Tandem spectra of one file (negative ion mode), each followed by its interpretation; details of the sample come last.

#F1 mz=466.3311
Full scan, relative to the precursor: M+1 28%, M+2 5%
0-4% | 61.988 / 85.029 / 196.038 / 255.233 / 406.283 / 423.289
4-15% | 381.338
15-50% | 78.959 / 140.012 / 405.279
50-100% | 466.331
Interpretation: Tentatively the lipid LPE O-18:0 (C23H50NO6P, [M-H]-). Observed at 6.8 min. CE 28.
Peaks:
  78.959: O3P-
  140.012: C2H7NO4P-
  196.038: C5H11NO5P-
  405.279: C21H42O5P- (loss of C2H7NO)
  466.331: C23H49NO6P- (precursor)

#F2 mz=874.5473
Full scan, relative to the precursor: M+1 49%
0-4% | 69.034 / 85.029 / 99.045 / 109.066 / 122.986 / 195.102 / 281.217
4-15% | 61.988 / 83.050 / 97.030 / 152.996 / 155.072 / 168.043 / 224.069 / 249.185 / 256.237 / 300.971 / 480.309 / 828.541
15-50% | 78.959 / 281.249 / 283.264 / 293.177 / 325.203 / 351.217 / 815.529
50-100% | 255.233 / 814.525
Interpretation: Best ion formula, uncertain: C45H81NO13P-. Observed at 6.8 min. CE 28.
Peaks:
  78.959: O3P-
  83.050: C5H7O-
  97.030: C5H5O2-
  152.996: C3H6O5P-
  155.072: C8H11O3-
  168.043: C4H11NO4P-
  224.069: C7H15NO5P-
  255.233: C16H31O2-
  281.249: C18H33O2-
  283.264: C18H35O2-
  293.177: C17H25O4-
  325.203: C18H29O5-
  351.217: C20H31O5-
  480.309: C23H47NO7P-
  814.525: C43H77NO11P- (loss of C2H4O2)
  828.541: C44H79NO11P- (loss of CH2O2)

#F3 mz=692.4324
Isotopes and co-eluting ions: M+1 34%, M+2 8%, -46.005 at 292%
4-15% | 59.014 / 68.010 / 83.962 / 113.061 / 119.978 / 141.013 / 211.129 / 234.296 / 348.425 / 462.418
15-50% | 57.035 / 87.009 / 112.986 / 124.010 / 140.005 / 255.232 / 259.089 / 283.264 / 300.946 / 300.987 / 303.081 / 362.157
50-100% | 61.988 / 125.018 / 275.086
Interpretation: Low-mass fragments fit 113.061 C6H9O2-, 87.009 C3H3O3-, 59.014 C2H3O2-, 57.035 C3H5O-. Observed at 6.8 min. CE 28.

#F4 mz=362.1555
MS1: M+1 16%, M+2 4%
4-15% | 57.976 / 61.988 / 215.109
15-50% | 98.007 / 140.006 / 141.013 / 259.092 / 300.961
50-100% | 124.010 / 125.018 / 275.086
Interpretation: Ranked ion formulas (unconfirmed): C18H24N3O3S-, score 0.38. Observed at 6.8 min. CE 28.

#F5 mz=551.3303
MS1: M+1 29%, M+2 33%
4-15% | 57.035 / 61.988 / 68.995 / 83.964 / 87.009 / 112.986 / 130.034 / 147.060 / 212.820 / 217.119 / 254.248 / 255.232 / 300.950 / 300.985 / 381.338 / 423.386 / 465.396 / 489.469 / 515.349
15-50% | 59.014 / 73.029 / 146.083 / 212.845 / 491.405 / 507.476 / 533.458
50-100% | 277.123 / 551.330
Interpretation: Best ion formula, uncertain: C27H52ClN2O5S-. A better scan would help confirm this. Observed at 6.8 min. CE 28.
Peaks:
  57.035: C3H5O-
  59.014: C2H3O2-
  73.029: C3H5O2-
  87.009: C3H3O3-
  130.034: C5H8NOS-
  146.083: C6H12NO3-
  147.060: C5H11N2OS-
  217.119: C9H17N2O4-
  381.338: C24H45O3-
  551.330: C27H52ClN2O5S- (precursor)

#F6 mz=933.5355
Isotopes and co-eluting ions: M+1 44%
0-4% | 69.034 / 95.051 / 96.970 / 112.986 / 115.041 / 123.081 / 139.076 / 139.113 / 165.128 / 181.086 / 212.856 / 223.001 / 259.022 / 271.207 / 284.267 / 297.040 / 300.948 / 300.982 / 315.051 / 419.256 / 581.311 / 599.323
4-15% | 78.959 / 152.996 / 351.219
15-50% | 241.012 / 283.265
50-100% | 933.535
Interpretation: Probably PI 38:4;O3, C47H83O16P, as [M-H]-. Observed at 6.8 min. CE 28.
Peaks:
  78.959: O3P-
  95.051: C6H7O-
  96.970: H2O4P-
  115.041: C5H7O3-
  123.081: C8H11O-
  139.076: C8H11O2-
  139.113: C9H15O-
  152.996: C3H6O5P-
  165.128: C11H17O-
  223.001: C6H8O7P-
  241.012: C6H10O8P-
  259.022: C6H12O9P-
  271.207: C19H27O-
  283.265: C18H35O2-
  297.040: C16H9O6-
  300.982: C3H10O14P-
  315.051: C16H11O7-
  351.219: C20H31O5-
  419.256: C21H40O6P-
  581.311: C27H50O11P-
  599.323: C27H52O12P-
  933.535: C47H82O16P- (precursor)

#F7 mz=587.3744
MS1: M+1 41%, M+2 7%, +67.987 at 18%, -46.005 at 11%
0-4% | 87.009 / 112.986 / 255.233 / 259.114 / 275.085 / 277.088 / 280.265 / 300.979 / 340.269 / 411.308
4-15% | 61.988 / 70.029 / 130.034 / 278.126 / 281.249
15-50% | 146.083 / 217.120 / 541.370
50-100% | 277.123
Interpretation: Best ion formula, uncertain: C30H55N2O7S-. Observed at 6.8 min. CE 28.
Peaks:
  70.029: C3H4NO-
  130.034: C5H8NOS-
  146.083: C6H12NO3-
  217.120: C9H17N2O4-
  281.249: C18H33O2-
  541.370: C29H53N2O5S- (loss of CH2O2)

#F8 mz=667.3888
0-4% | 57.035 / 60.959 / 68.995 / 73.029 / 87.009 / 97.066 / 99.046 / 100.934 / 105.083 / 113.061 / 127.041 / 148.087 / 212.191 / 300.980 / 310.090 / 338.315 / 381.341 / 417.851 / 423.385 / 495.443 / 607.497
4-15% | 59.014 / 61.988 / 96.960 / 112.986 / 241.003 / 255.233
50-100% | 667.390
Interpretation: Low-mass fragments fit 113.061 C6H9O2-, 99.046 C5H7O2-, 97.066 C6H9O-, 87.009 C3H3O3-, 59.014 C2H3O2-, 57.035 C3H5O-. The spectrum may be mixed. Observed at 6.8 min. CE 28.

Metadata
Organism: Mus musculus
Instrument: Thermo Q Exactive HF hybrid Orbitrap
Preparation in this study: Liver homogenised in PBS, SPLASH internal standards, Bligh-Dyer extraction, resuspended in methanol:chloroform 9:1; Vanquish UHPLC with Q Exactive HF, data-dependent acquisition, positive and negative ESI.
Material: liver
Medium: standard chow diet
Study: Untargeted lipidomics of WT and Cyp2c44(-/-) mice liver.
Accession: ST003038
